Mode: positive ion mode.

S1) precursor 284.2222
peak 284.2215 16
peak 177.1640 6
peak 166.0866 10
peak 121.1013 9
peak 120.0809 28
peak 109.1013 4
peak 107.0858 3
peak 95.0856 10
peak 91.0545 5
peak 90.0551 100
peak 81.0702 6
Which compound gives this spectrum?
C16H30NO3+; most likely C16H29NO3 as [M+H]+. No structure assigned. Confidence 0.91. Retention 224 s.

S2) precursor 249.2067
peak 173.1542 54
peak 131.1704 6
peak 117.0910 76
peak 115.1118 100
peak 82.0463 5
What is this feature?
C13H29O4+; most likely C13H28O4 as [M+H]+. No structure assigned. Confidence 0.77. Retention 236 s.
Ranked candidates for C13H28O4 [M+H]+: Tri(propylene glycol) butyl ether, CCCCOCC(C)OCC(C)OCC(C)O: 28%; 1-[1-(2-butoxypropoxy)propan-2-yloxy]propan-2-ol, CCCCOC(C)COCC(C)OCC(C)O: 11%; 1-[1-(3-methoxyhexan-2-yloxy)propan-2-yloxy]propan-2-ol, CCCC(OC)C(C)OCC(C)OCC(C)O: 4%; 2-[2-(2-butoxypropoxy)propoxy]propan-1-ol, CCCCOC(C)COC(C)COC(C)CO: 4%; none of these: 53%

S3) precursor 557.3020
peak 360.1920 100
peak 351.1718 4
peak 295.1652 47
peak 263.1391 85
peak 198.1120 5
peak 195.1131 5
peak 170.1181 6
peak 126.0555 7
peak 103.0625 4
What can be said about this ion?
Small ions: 170.1181 C9H16NO2+, 126.0555 C6H8NO2+. Candidate ion formulas, none certain: C34H41N2O5+ (100% of fragment height). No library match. Retention 244 s.

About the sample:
Organism or sample type: Bacillus cereus
Instrument: Q Exactive
Preparation in this study: Solid LB culture, 48 h; LC-MS/MS on a Q Exactive.
Study design: Bacillus cereus AH187 wild type and mutant strains were grown on solid LB medium for 48 h. The design compares mutants with the wild type by untargeted mass spectrometry.
Time: 48 h
Genotype: wild type
Strain: AH187
Medium: LB agar
Title: Baccereus
